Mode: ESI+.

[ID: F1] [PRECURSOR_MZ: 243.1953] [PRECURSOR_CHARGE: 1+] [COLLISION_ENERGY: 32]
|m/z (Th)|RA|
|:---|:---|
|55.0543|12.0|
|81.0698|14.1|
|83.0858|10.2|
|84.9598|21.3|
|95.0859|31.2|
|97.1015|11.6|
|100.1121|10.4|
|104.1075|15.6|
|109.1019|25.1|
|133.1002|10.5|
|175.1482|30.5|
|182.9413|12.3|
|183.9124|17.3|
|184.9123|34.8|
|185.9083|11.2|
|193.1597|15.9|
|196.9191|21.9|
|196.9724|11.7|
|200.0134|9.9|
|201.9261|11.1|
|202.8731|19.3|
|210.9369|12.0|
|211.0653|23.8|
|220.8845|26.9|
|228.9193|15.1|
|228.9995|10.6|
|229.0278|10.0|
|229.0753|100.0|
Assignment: Ion formula C14H27O3+; adduct and structure open. This scan alone may not settle the call. Some main peaks are unassigned, so the spectrum may be mixed. The spectrum may be mixed. Retention time: 724 s.

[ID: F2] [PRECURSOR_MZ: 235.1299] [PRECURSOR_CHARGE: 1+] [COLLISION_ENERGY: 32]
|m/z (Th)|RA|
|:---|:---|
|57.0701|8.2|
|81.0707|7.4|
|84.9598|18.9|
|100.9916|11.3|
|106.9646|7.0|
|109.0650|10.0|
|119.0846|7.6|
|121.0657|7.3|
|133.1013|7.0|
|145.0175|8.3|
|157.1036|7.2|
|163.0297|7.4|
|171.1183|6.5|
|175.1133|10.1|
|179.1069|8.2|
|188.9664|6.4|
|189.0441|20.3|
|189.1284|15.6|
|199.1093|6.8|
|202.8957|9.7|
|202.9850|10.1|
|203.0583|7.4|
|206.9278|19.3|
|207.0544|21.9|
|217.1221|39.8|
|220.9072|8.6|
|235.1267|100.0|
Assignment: Small ions: 109.0650 C7H9O+, 57.0701 C4H9+. No confident formula. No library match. The spectrum may be mixed. Retention time: 725 s.

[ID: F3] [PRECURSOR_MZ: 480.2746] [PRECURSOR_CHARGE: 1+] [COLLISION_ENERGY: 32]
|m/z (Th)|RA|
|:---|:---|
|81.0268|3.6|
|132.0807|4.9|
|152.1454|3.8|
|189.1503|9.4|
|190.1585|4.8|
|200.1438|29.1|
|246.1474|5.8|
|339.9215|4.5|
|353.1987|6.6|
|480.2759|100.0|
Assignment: Assigned ions: 200.1438 C14H18N+, 190.1585 C13H20N+, 132.0807 C9H10N+. Ion C29H38NO5+, likely [M+H]+ of C29H37NO5; structure open. Retention time: 725 s.

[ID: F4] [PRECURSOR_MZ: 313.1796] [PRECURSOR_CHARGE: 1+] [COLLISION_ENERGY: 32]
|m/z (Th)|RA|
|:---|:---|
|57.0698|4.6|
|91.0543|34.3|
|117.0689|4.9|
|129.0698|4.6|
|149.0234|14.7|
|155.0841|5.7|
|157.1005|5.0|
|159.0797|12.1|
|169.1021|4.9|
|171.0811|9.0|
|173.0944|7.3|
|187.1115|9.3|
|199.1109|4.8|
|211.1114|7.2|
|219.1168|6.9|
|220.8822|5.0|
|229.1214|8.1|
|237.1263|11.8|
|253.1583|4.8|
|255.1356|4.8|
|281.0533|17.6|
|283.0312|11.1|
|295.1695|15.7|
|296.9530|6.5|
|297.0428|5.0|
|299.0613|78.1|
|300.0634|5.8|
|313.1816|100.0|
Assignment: Small ions: 129.0698 C10H9+, 91.0543 C7H7+, 57.0698 C4H9+. No confident formula. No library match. The spectrum may be mixed. Retention time: 725 s.

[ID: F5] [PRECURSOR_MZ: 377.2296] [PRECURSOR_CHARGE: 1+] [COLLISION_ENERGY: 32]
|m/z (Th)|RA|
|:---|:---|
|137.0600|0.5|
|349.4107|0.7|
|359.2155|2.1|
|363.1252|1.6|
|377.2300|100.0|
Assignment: Tentative composition C20H34NaO5+. Retention time: 726 s.

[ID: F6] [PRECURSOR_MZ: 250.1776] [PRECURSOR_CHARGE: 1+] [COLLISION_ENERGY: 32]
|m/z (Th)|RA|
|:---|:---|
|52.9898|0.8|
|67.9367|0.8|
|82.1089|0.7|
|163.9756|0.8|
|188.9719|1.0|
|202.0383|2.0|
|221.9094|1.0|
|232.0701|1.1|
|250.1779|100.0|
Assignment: Ion formula C13H25NNaO2+; adduct and structure open. Another ion of the same compound would help confirm this. Retention time: 727 s.

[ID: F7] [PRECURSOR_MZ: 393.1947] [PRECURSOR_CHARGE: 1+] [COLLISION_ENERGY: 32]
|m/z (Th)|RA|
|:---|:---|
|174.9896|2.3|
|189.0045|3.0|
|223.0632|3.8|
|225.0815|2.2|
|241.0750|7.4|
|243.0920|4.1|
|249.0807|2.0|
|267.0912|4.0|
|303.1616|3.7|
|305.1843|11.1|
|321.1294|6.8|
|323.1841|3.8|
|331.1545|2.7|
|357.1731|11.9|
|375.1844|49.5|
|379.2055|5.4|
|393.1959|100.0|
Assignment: Mass differences fit H2O to 375.1844, 2 H2O to 357.1731. No confident formula. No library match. Retention time: 727 s.

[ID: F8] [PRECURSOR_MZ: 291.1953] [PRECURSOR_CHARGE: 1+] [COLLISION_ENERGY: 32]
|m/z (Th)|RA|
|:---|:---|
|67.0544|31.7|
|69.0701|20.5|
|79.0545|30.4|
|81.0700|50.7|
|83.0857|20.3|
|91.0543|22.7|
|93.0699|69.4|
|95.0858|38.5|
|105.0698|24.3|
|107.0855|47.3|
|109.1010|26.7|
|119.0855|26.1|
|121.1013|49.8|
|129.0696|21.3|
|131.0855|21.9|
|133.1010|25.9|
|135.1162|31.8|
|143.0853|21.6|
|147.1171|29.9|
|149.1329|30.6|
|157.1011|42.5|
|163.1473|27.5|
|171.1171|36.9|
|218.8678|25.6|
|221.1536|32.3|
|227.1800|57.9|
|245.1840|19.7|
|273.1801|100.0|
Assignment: Mass differences fit CH2O2 + H2O to 227.1800. Ion C18H27O3+, likely [M+H]+ of C18H26O3; structure open. Retention time: 727 s.

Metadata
Source: Homo sapiens
Mass spectrometer: Thermo Q Exactive HF-X Orbitrap
Clinical group: normal semen quality
Material: seminal plasma
Birth outcome: Live birth
Sample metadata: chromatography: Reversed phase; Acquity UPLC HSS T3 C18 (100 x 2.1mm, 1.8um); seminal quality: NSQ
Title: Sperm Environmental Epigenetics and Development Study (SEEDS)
